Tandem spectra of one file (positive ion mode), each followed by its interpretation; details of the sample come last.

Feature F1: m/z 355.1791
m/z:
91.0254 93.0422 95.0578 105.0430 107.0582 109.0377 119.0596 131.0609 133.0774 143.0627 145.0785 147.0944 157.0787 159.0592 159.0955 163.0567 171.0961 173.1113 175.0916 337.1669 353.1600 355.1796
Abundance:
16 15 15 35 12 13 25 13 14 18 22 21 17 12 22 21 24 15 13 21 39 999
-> Losses from the precursor: H2O to 337.1669. Formula: undetermined. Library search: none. Retention 3.9 min.

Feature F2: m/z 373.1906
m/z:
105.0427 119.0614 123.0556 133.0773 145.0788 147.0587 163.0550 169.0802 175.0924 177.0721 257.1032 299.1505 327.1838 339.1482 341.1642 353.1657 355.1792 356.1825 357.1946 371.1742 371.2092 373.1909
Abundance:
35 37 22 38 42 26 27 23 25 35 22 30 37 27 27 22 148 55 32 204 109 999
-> Losses from the precursor: H2O to 355.1792, CH4O to 341.1642, CH2O2 to 327.1838. Small ions: 123.0556 C6H7N2O+. Formula: undetermined. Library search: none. Retention 3.7 min.

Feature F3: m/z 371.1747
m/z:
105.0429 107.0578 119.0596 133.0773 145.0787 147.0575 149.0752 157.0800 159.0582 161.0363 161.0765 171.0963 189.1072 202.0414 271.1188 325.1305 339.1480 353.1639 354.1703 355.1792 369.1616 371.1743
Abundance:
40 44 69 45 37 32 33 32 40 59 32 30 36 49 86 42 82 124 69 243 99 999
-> Losses from the precursor: H2O to 353.1639, CH4O to 339.1480. Formula: undetermined. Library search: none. Retention 3.6 min.

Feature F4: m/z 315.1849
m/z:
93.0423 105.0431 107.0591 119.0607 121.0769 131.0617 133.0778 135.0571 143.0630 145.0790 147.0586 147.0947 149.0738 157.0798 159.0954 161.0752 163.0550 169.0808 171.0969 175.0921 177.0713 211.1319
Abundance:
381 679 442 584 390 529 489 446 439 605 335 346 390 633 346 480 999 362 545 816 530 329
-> Small ions: 119.0607 C7H7N2+. Formula: undetermined. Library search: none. Retention 3.7 min.

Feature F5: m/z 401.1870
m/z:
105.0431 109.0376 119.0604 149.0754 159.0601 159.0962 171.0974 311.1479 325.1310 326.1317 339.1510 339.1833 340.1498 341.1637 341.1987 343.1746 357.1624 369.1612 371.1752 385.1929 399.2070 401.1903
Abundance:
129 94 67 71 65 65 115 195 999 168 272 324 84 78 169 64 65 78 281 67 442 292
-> Losses from the precursor: CH2O to 371.1752. Small ions: 119.0604 C7H7N2+. Formula: undetermined. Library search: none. Retention 4.0 min.

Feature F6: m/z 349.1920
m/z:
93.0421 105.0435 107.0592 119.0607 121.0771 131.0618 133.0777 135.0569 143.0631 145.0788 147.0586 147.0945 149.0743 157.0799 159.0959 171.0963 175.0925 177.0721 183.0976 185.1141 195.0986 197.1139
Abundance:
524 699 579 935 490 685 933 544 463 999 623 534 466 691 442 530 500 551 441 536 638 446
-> Small ions: 119.0607 C7H7N2+. Formula: undetermined. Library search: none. Retention 4.1 min.

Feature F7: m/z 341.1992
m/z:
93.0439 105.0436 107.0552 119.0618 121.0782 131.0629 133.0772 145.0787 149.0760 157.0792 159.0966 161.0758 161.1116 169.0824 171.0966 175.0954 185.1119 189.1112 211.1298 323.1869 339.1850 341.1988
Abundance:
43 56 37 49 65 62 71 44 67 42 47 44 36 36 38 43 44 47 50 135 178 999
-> Losses from the precursor: H2O to 323.1869. Formula: undetermined. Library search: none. Retention 4.0 min.

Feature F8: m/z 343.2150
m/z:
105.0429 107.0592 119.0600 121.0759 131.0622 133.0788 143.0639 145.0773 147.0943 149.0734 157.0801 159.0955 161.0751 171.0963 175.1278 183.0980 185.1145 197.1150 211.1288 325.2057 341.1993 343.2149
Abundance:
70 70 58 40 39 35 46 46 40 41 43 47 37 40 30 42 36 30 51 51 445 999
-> Small ions: 119.0600 C7H7N2+. Formula candidates: C17H32N2O3P+ 0.19. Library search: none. Retention 4.1 min.

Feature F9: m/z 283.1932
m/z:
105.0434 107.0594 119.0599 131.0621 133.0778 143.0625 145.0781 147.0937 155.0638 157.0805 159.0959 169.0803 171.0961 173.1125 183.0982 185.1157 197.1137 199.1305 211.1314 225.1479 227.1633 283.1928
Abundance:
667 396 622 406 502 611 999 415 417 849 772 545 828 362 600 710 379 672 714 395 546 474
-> Formula: undetermined. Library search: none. Retention 4.1 min.

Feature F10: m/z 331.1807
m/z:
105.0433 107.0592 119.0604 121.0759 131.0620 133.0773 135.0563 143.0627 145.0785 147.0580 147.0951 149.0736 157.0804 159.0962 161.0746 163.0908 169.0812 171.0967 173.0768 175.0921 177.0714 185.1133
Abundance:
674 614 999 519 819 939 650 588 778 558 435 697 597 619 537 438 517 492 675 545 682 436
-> Small ions: 119.0604 C7H7N2+. Formula: undetermined. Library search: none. Retention 3.6 min.

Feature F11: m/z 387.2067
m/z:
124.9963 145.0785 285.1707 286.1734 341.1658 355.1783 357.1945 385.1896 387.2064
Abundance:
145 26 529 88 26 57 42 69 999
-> Formula candidates: C17H31N4O4S+ 0.08. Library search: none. Retention 4.1 min.

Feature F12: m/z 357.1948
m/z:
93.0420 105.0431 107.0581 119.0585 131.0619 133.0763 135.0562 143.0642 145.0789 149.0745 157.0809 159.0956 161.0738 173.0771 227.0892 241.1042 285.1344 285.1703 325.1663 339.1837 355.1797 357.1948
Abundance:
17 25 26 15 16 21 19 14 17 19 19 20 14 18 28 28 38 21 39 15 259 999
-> Formula candidates: C16H29N4O3S+ 0.32. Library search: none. Retention 3.7 min.

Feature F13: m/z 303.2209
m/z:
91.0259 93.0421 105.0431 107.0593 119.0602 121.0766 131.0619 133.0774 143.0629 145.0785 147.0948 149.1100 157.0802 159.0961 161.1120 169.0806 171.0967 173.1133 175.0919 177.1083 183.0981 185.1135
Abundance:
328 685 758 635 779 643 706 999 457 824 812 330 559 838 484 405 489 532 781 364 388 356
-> Formula: undetermined. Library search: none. Retention 3.6 min.

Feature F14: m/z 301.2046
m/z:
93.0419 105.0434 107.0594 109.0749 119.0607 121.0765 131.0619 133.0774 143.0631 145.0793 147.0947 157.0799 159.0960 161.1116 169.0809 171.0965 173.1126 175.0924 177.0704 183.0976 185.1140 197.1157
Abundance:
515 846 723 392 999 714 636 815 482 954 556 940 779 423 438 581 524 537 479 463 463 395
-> Formula: undetermined. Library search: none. Retention 4.0 min.

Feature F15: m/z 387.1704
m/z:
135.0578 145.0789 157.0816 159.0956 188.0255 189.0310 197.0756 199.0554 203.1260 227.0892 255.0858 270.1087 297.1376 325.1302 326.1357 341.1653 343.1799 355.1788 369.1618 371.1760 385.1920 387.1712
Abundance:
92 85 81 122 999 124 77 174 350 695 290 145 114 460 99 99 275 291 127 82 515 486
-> Losses from the precursor: CO2 to 343.1799. Formula: undetermined. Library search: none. Retention 3.7 min.

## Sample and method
Source: Sarcophyton glaucum
Instrument: maXis
Study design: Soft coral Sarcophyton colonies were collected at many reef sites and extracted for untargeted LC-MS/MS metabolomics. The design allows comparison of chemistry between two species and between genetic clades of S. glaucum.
Genotype: clade D
Latitude and longitude as deposited: 7.70 N, 134.56 E
Method: C18 reverse phase, ESI positive, maXis
Extract: dichloromethane-methanol (1:1)
Material: soft coral tissue, dried
Study: Sarcophyton coral samples from Palau
Accession: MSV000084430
